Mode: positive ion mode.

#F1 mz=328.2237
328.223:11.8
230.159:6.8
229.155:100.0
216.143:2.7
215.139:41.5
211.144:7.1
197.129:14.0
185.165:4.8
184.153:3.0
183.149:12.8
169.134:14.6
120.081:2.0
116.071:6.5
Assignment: Tentatively Diprotin B, CC(C)CC(NC(=O)C1CCCN1C(=O)C(N)C(C)C)C(=O)O or a related isomer (C16H29N3O4, [M+H]+). Estimated probability 0.53. tR 1.9 min.
Annotated peaks: 116.071 C5H10NO2+; 169.134 C9H17N2O+; 183.149 C10H19N2O+; 185.165 C10H21N2O+; 197.129 C10H17N2O2+; 211.144 C11H19N2O2+; 215.139 C10H19N2O3+; 229.155 C11H21N2O3+; 328.223 C16H30N3O4+ precursor
Ranked candidates for C16H29N3O4 [M+H]+: Diprotin B, CC(C)CC(NC(=O)C1CCCN1C(=O)C(N)C(C)C)C(=O)O, p=39%; CCC(C)C(NC(=O)C1CCCN1C(=O)C(N)C(C)C)C(=O)O, p=31%; none of these, p=30%

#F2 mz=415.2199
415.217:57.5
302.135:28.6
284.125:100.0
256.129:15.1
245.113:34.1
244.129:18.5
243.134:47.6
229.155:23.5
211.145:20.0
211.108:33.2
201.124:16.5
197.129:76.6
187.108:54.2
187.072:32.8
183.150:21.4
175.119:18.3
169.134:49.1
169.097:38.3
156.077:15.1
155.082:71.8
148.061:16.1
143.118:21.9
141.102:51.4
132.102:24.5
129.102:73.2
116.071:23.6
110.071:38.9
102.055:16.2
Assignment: Tentative composition C18H31N4O7+. A better scan would help confirm this. Estimated probability 0.66. tR 1.5 min.
Annotated peaks: 102.055 C4H8NO2+; 110.071 C5H8N3+; 116.071 C5H10NO2+; 132.102 C6H14NO2+; 141.102 C7H13N2O+; 143.118 C7H15N2O+; 148.061 C5H10NO4+; 155.082 C7H11N2O2+; 156.077 C6H10N3O2+; 169.097 C8H13N2O2+; 169.134 C9H17N2O+; 175.119 C6H15N4O2+; 183.150 C10H19N2O+; 187.072 C7H11N2O4+; 187.108 C8H15N2O3+; 197.129 C10H17N2O2+; 201.124 C9H17N2O3+; 211.108 C10H15N2O3+; 211.145 C11H19N2O2+; 229.155 C11H21N2O3+; 243.134 C11H19N2O4+; 244.129 C10H18N3O4+; 245.113 C10H17N2O5+; 256.129 C11H18N3O4+; 284.125 C12H18N3O5+; 302.135 C12H20N3O6+; 415.217 C18H31N4O7+ precursor

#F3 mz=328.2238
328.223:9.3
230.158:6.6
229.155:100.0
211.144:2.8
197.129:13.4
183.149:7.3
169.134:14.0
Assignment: Tentatively Diprotin B, CC(C)CC(NC(=O)C1CCCN1C(=O)C(N)C(C)C)C(=O)O or a related isomer (C16H29N3O4, [M+H]+). Estimated probability 0.53. tR 2.0 min.
Annotated peaks: 169.134 C9H17N2O+; 183.149 C10H19N2O+; 197.129 C10H17N2O2+; 229.155 C11H21N2O3+; 328.223 C16H30N3O4+ precursor
Ranked candidates for C16H29N3O4 [M+H]+: Diprotin B, CC(C)CC(NC(=O)C1CCCN1C(=O)C(N)C(C)C)C(=O)O, p=40%; CCC(C)C(NC(=O)C1CCCN1C(=O)C(N)C(C)C)C(=O)O, p=31%; none of these, p=29%

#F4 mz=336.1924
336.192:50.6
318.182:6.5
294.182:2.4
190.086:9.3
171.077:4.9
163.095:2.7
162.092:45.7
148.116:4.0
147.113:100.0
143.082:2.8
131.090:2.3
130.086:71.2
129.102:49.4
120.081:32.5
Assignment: Tentatively CC(=O)NC(Cc1ccccc1)C(=O)NC(CCCCN)C(=O)O or a related isomer (C17H25N3O4, [M+H]+). Estimated probability 0.52. tR 1.5 min.
Annotated peaks: 130.086 C6H12NO2+; 147.113 C6H15N2O2+; 162.092 C10H12NO+; 171.077 C7H11N2O3+; 190.086 C11H12NO2+; 318.182 C17H24N3O3+; 336.192 C17H26N3O4+ precursor
Ranked candidates for C17H25N3O4 [M+H]+: CC(=O)NC(Cc1ccccc1)C(=O)NC(CCCCN)C(=O)O, p=37%; none of these, p=63%

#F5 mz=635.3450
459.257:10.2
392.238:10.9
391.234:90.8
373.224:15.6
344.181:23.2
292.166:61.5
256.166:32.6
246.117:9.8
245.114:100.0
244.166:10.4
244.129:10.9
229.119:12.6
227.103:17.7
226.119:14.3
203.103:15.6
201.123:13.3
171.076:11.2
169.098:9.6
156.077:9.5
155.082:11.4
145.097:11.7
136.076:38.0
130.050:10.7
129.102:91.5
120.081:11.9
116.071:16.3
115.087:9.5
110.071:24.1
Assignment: Low-mass fragments fit 171.076 C7H11N2O3+, 169.098 C8H13N2O2+, 156.077 C6H10N3O2+, 155.082 C7H11N2O2+, 145.097 C6H13N2O2+, 130.050 C5H8NO3+, 116.071 C5H10NO2+, 115.087 C5H11N2O+, 110.071 C5H8N3+. Commonly read as 110.071 (histidine immonium), though other structures fit. Formula: undetermined. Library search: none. tR 1.8 min.

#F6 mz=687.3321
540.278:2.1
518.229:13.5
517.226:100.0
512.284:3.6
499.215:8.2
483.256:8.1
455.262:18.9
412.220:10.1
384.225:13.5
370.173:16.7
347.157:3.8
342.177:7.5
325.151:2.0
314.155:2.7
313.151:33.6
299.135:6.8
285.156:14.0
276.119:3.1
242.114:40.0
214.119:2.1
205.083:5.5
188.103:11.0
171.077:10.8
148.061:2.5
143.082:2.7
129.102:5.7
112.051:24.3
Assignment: Ion C28H47N8O12+, likely [M+H]+ of C28H46N8O12; structure open. Estimated probability 0.73. tR 1.6 min.
Annotated peaks: 112.051 C4H6N3O+; 171.077 C7H11N2O3+; 188.103 C7H14N3O3+; 242.114 C10H16N3O4+; 299.135 C12H19N4O5+; 370.173 C15H24N5O6+; 384.225 C17H30N5O5+; 499.215 C20H31N6O9+; 517.226 C20H33N6O10+

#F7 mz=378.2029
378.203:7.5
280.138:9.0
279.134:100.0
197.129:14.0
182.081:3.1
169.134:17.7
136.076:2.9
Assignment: Tentatively Val-Pro-Tyr, CC(C)C(N)C(=O)N1CCCC1C(=O)NC(Cc1ccc(O)cc1)C(=O)O or a related isomer (C19H27N3O5, [M+H]+). Likely class: Carboxylic acids and derivatives. Estimated probability 0.63. tR 1.7 min.
Annotated peaks: 169.134 C9H17N2O+; 197.129 C10H17N2O2+; 279.134 C14H19N2O4+; 378.203 C19H28N3O5+ precursor
Ranked candidates for C19H27N3O5 [M+H]+: Val-Pro-Tyr, CC(C)C(N)C(=O)N1CCCC1C(=O)NC(Cc1ccc(O)cc1)C(=O)O, p=63%; none of these, p=37%

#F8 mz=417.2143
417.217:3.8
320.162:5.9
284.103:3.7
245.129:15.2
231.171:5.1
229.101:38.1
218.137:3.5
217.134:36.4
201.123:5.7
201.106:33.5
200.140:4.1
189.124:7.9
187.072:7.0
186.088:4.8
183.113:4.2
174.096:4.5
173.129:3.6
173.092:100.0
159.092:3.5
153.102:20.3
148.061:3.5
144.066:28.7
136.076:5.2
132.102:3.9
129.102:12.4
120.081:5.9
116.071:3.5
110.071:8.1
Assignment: Ion C21H29N4O5+, likely [M+H]+ of C21H28N4O5; structure open. A better scan would help confirm this. Estimated probability 0.74. tR 2.0 min.
Annotated peaks: 110.071 C5H8N3+; 144.066 C6H10NO3+; 153.102 C8H13N2O+; 173.092 C7H13N2O3+; 183.113 C9H15N2O2+; 186.088 C7H12N3O3+; 187.072 C7H11N2O4+; 189.124 C8H17N2O3+; 200.140 C9H18N3O2+; 201.123 C9H17N2O3+; 217.134 C13H17N2O+; 229.101 C18H13+; 231.171 C11H23N2O3+; 245.129 C14H17N2O2+; 417.217 C21H29N4O5+ precursor
Ranked candidates for C21H28N4O5 [M+H]+: O=C(O)CNC(=O)C1CCCN1C(=O)C(Cc1ccccc1)NC(=O)C1CCCN1, p=38%; none of these, p=62%

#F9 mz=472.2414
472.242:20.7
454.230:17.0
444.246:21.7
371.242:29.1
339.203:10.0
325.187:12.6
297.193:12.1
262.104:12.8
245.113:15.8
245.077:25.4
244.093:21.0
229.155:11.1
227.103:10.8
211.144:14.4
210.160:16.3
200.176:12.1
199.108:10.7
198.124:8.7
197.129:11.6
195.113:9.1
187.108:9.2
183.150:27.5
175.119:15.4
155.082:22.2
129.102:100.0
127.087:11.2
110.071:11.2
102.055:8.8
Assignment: Tentative composition C20H34N5O8+. A better scan would help confirm this. Estimated probability 0.68. tR 1.6 min.
Annotated peaks: 102.055 C4H8NO2+; 110.071 C5H8N3+; 127.087 C6H11N2O+; 155.082 C7H11N2O2+; 175.119 C6H15N4O2+; 183.150 C10H19N2O+; 187.108 C8H15N2O3+; 195.113 C10H15N2O2+; 197.129 C10H17N2O2+; 198.124 C9H16N3O2+; 199.108 C9H15N2O3+; 200.176 C10H22N3O+; 210.160 C11H20N3O+; 211.144 C11H19N2O2+; 227.103 C10H15N2O4+; 229.155 C11H21N2O3+; 244.093 C9H14N3O5+; 245.077 C9H13N2O6+; 245.113 C10H17N2O5+; 262.104 C9H16N3O6+; 297.193 C14H25N4O3+; 325.187 C15H25N4O4+; 339.203 C16H27N4O4+; 371.242 C18H33N3O5+•; 444.246 C19H34N5O7+; 454.230 C20H32N5O7+; 472.242 C20H34N5O8+ precursor

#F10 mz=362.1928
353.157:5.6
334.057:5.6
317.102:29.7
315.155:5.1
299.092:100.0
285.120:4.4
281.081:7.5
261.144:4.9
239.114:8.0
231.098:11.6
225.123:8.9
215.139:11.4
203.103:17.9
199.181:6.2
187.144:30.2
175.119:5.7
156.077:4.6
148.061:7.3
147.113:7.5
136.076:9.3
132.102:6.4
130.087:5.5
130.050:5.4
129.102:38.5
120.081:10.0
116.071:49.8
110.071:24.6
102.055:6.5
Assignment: Ion C15H28N3O7+, likely [M+H]+ of C15H27N3O7; structure open. A better scan would help confirm this. Estimated probability 0.82. tR 1.5 min.
Annotated peaks: 102.055 C4H8NO2+; 110.071 C5H8N3+; 116.071 C5H10NO2+; 130.050 C5H8NO3+; 130.087 C6H12NO2+; 132.102 C6H14NO2+; 147.113 C6H15N2O2+; 148.061 C5H10NO4+; 156.077 C6H10N3O2+; 187.144 C9H19N2O2+; 199.181 C11H23N2O+; 203.103 C8H15N2O4+; 215.139 C10H19N2O3+; 225.123 C11H17N2O3+; 231.098 C9H15N2O5+; 261.144 C11H21N2O5+; 315.155 C14H23N2O6+

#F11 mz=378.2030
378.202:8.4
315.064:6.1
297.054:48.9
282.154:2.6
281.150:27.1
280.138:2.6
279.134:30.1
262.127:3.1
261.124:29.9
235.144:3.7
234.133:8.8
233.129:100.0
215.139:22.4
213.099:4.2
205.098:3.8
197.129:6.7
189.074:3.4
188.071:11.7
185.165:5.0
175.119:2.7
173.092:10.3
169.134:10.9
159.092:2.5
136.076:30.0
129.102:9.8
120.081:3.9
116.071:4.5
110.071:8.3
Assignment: Tentatively Pro-Tyr-Val, CC(C)C(NC(=O)C(Cc1ccc(O)cc1)NC(=O)C1CCCN1)C(=O)O or a related isomer (C19H27N3O5, [M+H]+). Estimated probability 0.52. tR 1.8 min.
Annotated peaks: 110.071 C5H8N3+; 116.071 C5H10NO2+; 169.134 C9H17N2O+; 173.092 C7H13N2O3+; 185.165 C10H21N2O+; 188.071 C11H10NO2+; 197.129 C10H17N2O2+; 215.139 C10H19N2O3+; 233.129 C13H17N2O2+; 261.124 C14H17N2O3+; 279.134 C14H19N2O4+; 281.150 C14H21N2O4+; 378.202 C19H28N3O5+ precursor
Ranked candidates for C19H27N3O5 [M+H]+: Pro-Tyr-Val, CC(C)C(NC(=O)C(Cc1ccc(O)cc1)NC(=O)C1CCCN1)C(=O)O, p=33%; none of these, p=67%

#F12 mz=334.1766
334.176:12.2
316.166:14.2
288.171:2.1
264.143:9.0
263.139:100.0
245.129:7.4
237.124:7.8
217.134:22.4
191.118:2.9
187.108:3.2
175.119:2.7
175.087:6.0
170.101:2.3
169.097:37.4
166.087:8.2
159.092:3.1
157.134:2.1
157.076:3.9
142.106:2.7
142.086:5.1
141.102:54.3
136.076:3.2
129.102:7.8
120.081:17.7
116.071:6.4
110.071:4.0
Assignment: Tentatively Ala-Pro-Phe, CC(N)C(=O)N1CCCC1C(=O)NC(Cc1ccccc1)C(=O)O or a related isomer (C17H23N3O4, [M+H]+). Estimated probability 0.50. tR 2.0 min.
Annotated peaks: 116.071 C5H10NO2+; 141.102 C7H13N2O+; 142.086 C7H12NO2+; 166.087 C9H12NO2+; 169.097 C8H13N2O2+; 175.087 C10H11N2O+; 217.134 C13H17N2O+; 237.124 C12H17N2O3+; 245.129 C14H17N2O2+; 263.139 C14H19N2O3+; 316.166 C17H22N3O3+; 334.176 C17H24N3O4+ precursor

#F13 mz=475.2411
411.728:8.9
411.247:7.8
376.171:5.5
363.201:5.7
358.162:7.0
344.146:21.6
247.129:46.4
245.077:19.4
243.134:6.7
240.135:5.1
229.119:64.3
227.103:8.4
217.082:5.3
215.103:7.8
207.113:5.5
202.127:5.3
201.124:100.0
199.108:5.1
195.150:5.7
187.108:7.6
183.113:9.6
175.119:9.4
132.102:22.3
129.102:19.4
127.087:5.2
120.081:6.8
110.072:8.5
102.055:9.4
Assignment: Ion C20H35N4O9+, likely [M+H]+ of C20H34N4O9; structure open. A better scan would help confirm this. Estimated probability 0.71. tR 1.9 min.
Annotated peaks: 102.055 C4H8NO2+; 110.072 C5H8N3+; 127.087 C6H11N2O+; 132.102 C6H14NO2+; 175.119 C6H15N4O2+; 183.113 C9H15N2O2+; 187.108 C8H15N2O3+; 195.150 C11H19N2O+; 199.108 C9H15N2O3+; 201.124 C9H17N2O3+; 207.113 C11H15N2O2+; 215.103 C9H15N2O4+; 217.082 C8H13N2O5+; 227.103 C10H15N2O4+; 229.119 C10H17N2O4+; 240.135 C11H18N3O3+; 243.134 C11H19N2O4+; 245.077 C9H13N2O6+; 247.129 C10H19N2O5+; 344.146 C14H22N3O7+; 358.162 C15H24N3O7+; 363.201 C17H31O8+; 376.171 C15H26N3O8+

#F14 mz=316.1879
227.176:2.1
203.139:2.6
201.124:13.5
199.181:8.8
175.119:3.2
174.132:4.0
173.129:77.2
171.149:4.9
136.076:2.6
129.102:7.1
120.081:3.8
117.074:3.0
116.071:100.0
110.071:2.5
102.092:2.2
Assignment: Tentatively Leu-Ser-Pro, CC(C)CC(N)C(=O)NC(CO)C(=O)N1CCCC1C(=O)O or a related isomer (C14H25N3O5, [M+H]+). Estimated probability 0.51. tR 1.8 min.
Annotated peaks: 116.071 C5H10NO2+; 171.149 C9H19N2O+; 173.129 C8H17N2O2+; 199.181 C11H23N2O+; 201.124 C9H17N2O3+

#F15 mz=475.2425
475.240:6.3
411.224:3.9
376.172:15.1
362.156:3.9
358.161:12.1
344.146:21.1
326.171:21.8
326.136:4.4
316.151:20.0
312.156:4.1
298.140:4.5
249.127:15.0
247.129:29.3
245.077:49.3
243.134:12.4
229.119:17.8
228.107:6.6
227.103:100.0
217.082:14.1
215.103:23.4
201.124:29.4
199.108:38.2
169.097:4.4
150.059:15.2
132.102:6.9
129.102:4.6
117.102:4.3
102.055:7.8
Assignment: Low-mass fragments fit 132.102 C6H14NO2+, 102.055 C4H8NO2+. Formula: undetermined. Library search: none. tR 1.8 min.

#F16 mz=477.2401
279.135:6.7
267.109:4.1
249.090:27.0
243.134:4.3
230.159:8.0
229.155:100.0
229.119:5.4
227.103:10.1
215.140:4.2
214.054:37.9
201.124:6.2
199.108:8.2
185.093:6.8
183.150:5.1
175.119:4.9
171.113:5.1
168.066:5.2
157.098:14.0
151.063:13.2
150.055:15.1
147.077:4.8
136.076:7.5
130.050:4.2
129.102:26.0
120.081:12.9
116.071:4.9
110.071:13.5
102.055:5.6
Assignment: Ion C20H37N4O7S+, likely [M+H]+ of C20H36N4O7S; structure open. Estimated probability 0.87. tR 1.7 min.
Annotated peaks: 102.055 C4H8NO2+; 110.071 C5H8N3+; 116.071 C5H10NO2+; 130.050 C5H8NO3+; 147.077 C5H11N2O3+; 150.055 C8H8NO2+; 151.063 C8H9NO2+•; 157.098 C7H13N2O2+; 168.066 C8H10NO3+; 171.113 C8H15N2O2+; 175.119 C6H15N4O2+; 183.150 C10H19N2O+; 185.093 C8H13N2O3+; 199.108 C9H15N2O3+; 201.124 C9H17N2O3+; 214.054 C9H12NO3S+; 215.140 C10H19N2O3+; 227.103 C10H15N2O4+; 229.119 C10H17N2O4+; 229.155 C11H21N2O3+; 243.134 C11H19N2O4+; 267.109 C11H15N4O4+; 279.135 C14H19N2O4+
Ranked candidates for C20H36N4O7S [M+H]+: CCC(C)C(NC(=O)C1CCCN1C(=O)C(CCS(C)=O)NC(=O)C(N)C(C)O)C(=O)O (in silico), p=8%; CC(C)CC(NC(=O)C1CCCN1C(=O)C(CCS(C)=O)NC(=O)C(N)C(C)O)C(=O)O (in silico), p=3%; none of these, p=89%

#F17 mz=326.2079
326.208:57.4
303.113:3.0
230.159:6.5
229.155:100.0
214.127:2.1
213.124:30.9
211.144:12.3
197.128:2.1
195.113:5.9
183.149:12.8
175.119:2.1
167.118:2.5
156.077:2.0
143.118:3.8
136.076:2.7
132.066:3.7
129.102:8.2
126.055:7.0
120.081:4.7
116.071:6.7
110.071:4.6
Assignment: Tentatively Pro-Pro-Ile, CCC(C)C(NC(=O)C1CCCN1C(=O)C1CCCN1)C(=O)O or a related isomer (C16H27N3O4, [M+H]+). Estimated probability 0.51. tR 1.5 min.
Annotated peaks: 110.071 C5H8N3+; 116.071 C5H10NO2+; 126.055 C6H8NO2+; 183.149 C10H19N2O+; 195.113 C10H15N2O2+; 211.144 C11H19N2O2+; 213.124 C10H17N2O3+; 229.155 C11H21N2O3+; 326.208 C16H28N3O4+ precursor
Ranked candidates for C16H27N3O4 [M+H]+: Pro-Ile-Pro, CCC(C)C(NC(=O)C1CCCN1)C(=O)N1CCCC1C(=O)O, p=20%; Pro-Pro-Ile, CCC(C)C(NC(=O)C1CCCN1C(=O)C1CCCN1)C(=O)O, p=11%; Pro-Leu-Pro, CC(C)CC(NC(=O)C1CCCN1)C(=O)N1CCCC1C(=O)O, p=8%; Pro-Pro-Leu, CC(C)CC(NC(=O)C1CCCN1C(=O)C1CCCN1)C(=O)O, p=5%; none of these, p=56%

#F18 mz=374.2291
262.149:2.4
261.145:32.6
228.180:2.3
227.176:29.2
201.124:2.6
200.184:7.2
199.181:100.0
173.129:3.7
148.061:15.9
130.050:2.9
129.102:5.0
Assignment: Tentatively Leu-Ile-Glu, CCC(C)C(NC(=O)C(N)CC(C)C)C(=O)NC(CCC(=O)O)C(=O)O or a related isomer (C17H31N3O6, [M+H]+). Estimated probability 0.52. tR 1.4 min.
Annotated peaks: 148.061 C5H10NO4+; 199.181 C11H23N2O+; 227.176 C12H23N2O2+; 261.145 C11H21N2O5+
Ranked candidates for C17H31N3O6 [M+H]+: Leu-Leu-Glu, CC(C)CC(N)C(=O)NC(CC(C)C)C(=O)NC(CCC(=O)O)C(=O)O, p=15%; Ile-Ile-Glu, CCC(C)C(N)C(=O)NC(C(=O)NC(CCC(=O)O)C(=O)O)C(C)CC, p=6%; Ile-Leu-Glu, CCC(C)C(N)C(=O)NC(CC(C)C)C(=O)NC(CCC(=O)O)C(=O)O, p=4%; Leu-Ile-Glu, CCC(C)C(NC(=O)C(N)CC(C)C)C(=O)NC(CCC(=O)O)C(=O)O, p=3%; none of these, p=72%

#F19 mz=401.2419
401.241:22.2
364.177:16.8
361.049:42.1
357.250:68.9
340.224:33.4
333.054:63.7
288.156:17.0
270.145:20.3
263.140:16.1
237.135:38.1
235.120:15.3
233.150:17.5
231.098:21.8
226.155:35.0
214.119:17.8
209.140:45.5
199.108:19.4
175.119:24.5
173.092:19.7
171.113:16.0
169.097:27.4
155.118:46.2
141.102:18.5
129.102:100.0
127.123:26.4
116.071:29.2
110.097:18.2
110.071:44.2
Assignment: Low-mass fragments fit 173.092 C7H13N2O3+, 171.113 C8H15N2O2+, 169.097 C8H13N2O2+, 155.118 C8H15N2O+, 141.102 C7H13N2O+, 127.123 C7H15N2+, 116.071 C5H10NO2+, 110.097 C7H12N+, 110.071 C5H8N3+. Commonly read as 110.071 (histidine immonium), though other structures fit. Formula: undetermined. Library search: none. tR 1.5 min.

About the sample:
Organism: Rhodococcus sp. OK270
MS platform: Q Exactive
Run details: extract: methanol-water (1:1); medium: R2A; material: culture supernatant; method: C18 reverse phase, positive mode, Q Exactive; strain: Rhodococcus sp. OK270
Study: Populus trees 153 microbial isolates
